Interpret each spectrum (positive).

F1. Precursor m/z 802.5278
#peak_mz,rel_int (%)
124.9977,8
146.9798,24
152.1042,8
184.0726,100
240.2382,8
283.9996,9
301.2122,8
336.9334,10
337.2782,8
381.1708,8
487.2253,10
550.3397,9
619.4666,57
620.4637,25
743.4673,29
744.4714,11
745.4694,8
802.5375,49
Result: The ion is C44H78NNaO8P+. A better scan would help confirm this. Confidence 0.93. RT 13.0 min.
Peak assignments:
152.1042: C7H15NNaO+
743.4673: C41H69NaO8P+ loss of C3H9N
802.5375: precursor

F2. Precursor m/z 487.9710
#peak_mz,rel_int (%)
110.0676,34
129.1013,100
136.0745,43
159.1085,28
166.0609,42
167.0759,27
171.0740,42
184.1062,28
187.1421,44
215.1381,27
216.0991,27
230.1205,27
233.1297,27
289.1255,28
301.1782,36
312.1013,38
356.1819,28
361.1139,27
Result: Tentative formulas, best first: C15H20BrKN3O4S2+ (score 0.35, explains 76%). RT 3.7 min.

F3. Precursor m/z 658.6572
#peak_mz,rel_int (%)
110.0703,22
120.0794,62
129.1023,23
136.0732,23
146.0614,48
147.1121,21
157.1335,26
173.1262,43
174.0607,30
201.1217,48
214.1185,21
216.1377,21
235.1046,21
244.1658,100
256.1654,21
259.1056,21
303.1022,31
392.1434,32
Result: No annotation. RT 4.8 min.

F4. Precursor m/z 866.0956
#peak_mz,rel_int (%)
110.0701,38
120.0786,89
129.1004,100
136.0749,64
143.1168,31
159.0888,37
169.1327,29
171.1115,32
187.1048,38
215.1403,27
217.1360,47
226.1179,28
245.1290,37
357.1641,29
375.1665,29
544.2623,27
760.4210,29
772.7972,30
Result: Not annotated. RT 6.7 min.

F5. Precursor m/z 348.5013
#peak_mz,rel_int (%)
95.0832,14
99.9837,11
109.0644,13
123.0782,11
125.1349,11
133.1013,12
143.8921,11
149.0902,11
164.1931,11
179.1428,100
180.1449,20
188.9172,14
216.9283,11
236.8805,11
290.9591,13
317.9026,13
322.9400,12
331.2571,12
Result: Fragments with one fitting formula: 133.1013 C10H13+. RT 9.8 min.

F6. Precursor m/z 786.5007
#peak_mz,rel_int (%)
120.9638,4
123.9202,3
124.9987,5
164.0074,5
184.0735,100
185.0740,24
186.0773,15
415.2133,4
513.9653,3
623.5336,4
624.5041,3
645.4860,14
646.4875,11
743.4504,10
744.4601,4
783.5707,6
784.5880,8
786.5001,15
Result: Tentative composition C43H74NNaO8P+. Confidence 0.81. RT 13.1 min.
Peak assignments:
164.0074: C2H8NNaO4P+
744.4601: C40H68NNaO8P+ loss of C3H6
786.5001: precursor

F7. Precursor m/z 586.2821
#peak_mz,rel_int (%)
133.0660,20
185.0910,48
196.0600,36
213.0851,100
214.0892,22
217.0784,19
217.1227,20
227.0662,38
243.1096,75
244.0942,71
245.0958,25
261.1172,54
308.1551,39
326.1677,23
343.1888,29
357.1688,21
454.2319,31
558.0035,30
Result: Ion C24H40N7O10+, likely [M+H]+ of C24H39N7O10; structure open. Class: Polypeptides. A better scan would help confirm this. Confidence 0.92. RT 0.6 min.
Chance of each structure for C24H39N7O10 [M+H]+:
CC(C)CC(NC(=O)C1CCCN1C(=O)C(N)CC(=O)O)C(=O)NC(CCC(N)=O)C(=O)NC(CC(N)=O)C(=O)O (in silico) (0.10)
something else (0.90)
Peak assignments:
133.0660: C9H9O+
185.0910: C8H13N2O3+
213.0851: C9H13N2O4+
217.1227: C14H17O2+
308.1551: C10H22N5O6+

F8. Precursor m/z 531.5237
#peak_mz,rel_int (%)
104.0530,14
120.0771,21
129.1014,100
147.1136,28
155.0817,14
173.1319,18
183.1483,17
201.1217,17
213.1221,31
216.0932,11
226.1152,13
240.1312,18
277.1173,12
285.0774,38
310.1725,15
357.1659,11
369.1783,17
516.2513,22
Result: No annotation. RT 4.1 min.

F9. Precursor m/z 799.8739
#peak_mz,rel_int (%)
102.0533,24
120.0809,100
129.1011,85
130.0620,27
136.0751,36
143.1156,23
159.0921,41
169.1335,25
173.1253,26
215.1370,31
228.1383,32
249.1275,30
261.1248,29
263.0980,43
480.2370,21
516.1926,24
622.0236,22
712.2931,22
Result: Fragments with one fitting formula: 120.0809 C8H10N+, 102.0533 C4H8NO2+. Possible markers: 120.0809 (phenylalanine immonium). RT 5.6 min.

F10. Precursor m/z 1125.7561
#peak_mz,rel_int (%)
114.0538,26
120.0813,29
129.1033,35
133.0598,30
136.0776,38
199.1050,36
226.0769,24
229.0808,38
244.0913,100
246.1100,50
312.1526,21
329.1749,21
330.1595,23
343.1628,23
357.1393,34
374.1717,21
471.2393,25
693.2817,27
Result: Unassigned. RT 7.0 min.

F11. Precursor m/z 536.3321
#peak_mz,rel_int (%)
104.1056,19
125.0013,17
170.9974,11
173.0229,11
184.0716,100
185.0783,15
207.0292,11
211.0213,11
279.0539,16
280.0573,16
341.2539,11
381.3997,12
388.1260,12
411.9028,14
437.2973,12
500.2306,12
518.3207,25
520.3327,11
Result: Tentatively the lipid PC 18:1 (C26H50NO8P, [M+H]+). A better scan would help confirm this. Confidence 0.63. RT 7.0 min.
Peak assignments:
104.1056: C5H14NO+
184.0716: C5H15NO4P+
185.0783: C9H13O4+
207.0292: C10H7O5+
518.3207: C26H49NO7P+ loss of H2O

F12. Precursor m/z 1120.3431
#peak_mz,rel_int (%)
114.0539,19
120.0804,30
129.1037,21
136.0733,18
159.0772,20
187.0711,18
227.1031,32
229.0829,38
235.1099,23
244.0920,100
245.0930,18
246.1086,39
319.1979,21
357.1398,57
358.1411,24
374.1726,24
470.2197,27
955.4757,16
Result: No confident match or formula. RT 7.0 min.

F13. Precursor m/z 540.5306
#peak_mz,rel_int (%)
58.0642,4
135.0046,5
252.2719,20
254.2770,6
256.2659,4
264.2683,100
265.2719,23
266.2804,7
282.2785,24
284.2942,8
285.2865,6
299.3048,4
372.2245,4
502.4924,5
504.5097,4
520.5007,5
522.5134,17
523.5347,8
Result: Tentative composition C34H70NO3+. Confidence 0.79. RT 14.0 min.
Peak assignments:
264.2683: C18H34N+
266.2804: C18H36N+
282.2785: C18H36NO+
284.2942: C18H38NO+
504.5097: C34H66NO+ loss of 2 H2O

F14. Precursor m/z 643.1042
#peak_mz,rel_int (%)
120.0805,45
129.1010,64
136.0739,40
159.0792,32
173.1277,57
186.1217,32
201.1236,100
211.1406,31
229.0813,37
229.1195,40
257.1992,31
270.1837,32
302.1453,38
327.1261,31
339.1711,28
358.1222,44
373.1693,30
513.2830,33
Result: Tentative formulas, best first: C20H29N4O16P2+ (score 0.20, explains 87%). RT 4.7 min.

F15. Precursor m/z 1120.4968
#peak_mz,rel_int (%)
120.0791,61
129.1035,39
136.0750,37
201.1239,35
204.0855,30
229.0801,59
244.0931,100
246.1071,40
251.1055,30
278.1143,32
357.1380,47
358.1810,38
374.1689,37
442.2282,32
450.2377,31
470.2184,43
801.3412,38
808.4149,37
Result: Unassigned. RT 7.2 min.

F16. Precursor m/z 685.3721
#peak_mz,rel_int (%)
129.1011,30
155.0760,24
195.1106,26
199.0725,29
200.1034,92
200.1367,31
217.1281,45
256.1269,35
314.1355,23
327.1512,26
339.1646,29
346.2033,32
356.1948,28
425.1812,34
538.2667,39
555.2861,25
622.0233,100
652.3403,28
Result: No confident match or formula. RT 3.3 min.

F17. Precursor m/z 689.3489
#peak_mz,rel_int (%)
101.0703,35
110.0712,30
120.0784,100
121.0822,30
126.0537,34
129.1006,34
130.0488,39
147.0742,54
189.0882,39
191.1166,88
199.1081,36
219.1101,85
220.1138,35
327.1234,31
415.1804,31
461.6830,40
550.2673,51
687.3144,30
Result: Fragments with one fitting formula: 147.0742 C5H11N2O3+, 101.0703 C4H9N2O+. RT 3.2 min.

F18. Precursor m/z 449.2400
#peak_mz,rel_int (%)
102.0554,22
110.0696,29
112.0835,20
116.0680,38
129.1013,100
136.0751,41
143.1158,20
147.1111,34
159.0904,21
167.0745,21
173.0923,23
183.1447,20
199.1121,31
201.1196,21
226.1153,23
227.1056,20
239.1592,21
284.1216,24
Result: Tentative composition C22H33N4O6+. This ion alone may not settle the call. Confidence 0.53. RT 3.1 min.
Peak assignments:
102.0554: C4H8NO2+
110.0696: C5H8N3+
136.0751: C8H10NO+
143.1158: C7H15N2O+
147.1111: C6H15N2O2+
159.0904: C10H11N2+
173.0923: C7H13N2O3+
199.1121: C14H15O+
227.1056: C15H15O2+
239.1592: C9H23N2O5+
284.1216: C12H18N3O5+

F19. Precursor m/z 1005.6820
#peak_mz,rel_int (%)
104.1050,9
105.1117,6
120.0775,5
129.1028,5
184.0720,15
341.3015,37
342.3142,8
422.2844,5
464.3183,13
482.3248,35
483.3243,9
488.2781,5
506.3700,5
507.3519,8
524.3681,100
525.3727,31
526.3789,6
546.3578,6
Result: Fragments with one fitting formula: 105.1117 C3H13N4+, 104.1050 C5H14NO+. RT 9.5 min.

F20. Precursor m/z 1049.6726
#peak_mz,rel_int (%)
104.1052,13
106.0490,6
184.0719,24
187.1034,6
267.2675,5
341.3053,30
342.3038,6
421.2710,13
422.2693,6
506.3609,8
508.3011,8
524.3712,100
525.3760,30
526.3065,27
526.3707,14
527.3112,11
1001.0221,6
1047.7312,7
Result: Fragments with one fitting formula: 106.0490 C3H8NO3+, 104.1052 C5H14NO+. RT 9.5 min.

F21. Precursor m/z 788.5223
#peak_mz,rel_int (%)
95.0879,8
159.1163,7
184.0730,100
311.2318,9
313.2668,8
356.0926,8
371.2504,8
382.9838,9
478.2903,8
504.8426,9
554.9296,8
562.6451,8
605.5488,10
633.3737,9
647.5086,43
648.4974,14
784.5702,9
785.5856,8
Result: Tentative composition C45H75NO8P+. Confidence 0.79. RT 12.9 min.
Peak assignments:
159.1163: C12H15+
184.0730: C5H15NO4P+
311.2318: C15H36O4P+

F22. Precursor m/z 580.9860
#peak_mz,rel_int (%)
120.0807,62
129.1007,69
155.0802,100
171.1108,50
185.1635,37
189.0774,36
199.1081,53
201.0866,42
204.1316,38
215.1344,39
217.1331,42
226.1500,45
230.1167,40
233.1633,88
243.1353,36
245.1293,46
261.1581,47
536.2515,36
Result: Fragments with one fitting formula: 120.0807 C8H10N+. Possible markers: 120.0807 (phenylalanine immonium). RT 4.0 min.

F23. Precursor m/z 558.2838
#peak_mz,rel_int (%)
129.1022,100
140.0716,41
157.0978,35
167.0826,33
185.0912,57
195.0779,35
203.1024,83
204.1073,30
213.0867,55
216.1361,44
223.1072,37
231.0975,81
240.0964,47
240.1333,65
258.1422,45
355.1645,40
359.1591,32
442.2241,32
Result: Fragments with one fitting formula: 140.0716 C7H10NO2+. RT 3.0 min.

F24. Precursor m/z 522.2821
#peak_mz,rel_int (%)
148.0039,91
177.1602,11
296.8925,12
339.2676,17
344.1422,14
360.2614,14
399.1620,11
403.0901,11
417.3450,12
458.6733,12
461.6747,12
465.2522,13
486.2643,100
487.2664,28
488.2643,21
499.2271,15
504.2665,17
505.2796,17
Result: Tentatively Taurodeoxycholic acid, CC(CCC(=O)NCCS(=O)(=O)O)C1CCC2C3CCC4CC(O)CCC4(C)C3CC(O)C12C or a related isomer (C26H45NO6S, [M+Na]+). Confidence 0.58. RT 6.4 min.
Chance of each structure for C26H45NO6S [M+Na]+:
Taurodeoxycholic acid, CC(CCC(=O)NCCS(=O)(=O)O)C1CCC2C3CCC4CC(O)CCC4(C)C3CC(O)C12C (0.28)
Taurochenodeoxycholic acid, CC(CCC(=O)NCCS(=O)(=O)O)C1CCC2C3C(O)CC4CC(O)CCC4(C)C3CCC12C (0.04)
something else (0.68)

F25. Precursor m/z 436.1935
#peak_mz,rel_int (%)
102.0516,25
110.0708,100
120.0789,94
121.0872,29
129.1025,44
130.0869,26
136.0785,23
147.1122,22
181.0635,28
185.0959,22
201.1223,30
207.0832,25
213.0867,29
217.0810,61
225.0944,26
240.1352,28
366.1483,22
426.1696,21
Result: No confident match or formula. RT 3.4 min.

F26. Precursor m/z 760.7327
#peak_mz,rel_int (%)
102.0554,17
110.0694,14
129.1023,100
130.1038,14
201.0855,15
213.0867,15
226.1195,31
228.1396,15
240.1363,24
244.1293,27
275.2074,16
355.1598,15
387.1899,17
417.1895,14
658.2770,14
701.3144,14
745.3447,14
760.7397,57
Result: Fragments with one fitting formula: 102.0554 C4H8NO2+. RT 3.6 min.

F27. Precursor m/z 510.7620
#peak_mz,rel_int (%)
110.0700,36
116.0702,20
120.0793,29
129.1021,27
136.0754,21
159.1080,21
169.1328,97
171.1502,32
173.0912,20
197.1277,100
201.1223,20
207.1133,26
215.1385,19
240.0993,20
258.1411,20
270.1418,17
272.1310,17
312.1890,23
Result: Fragments with one fitting formula: 116.0702 C5H10NO2+. RT 3.5 min.

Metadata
Organism or sample type: Mus musculus
Acquired on: maXis
Study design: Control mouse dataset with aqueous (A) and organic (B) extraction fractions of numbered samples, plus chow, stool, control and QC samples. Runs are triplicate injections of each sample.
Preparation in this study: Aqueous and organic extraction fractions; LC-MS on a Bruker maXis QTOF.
Run details: extract: aqueous
Data set: Mouse dataset
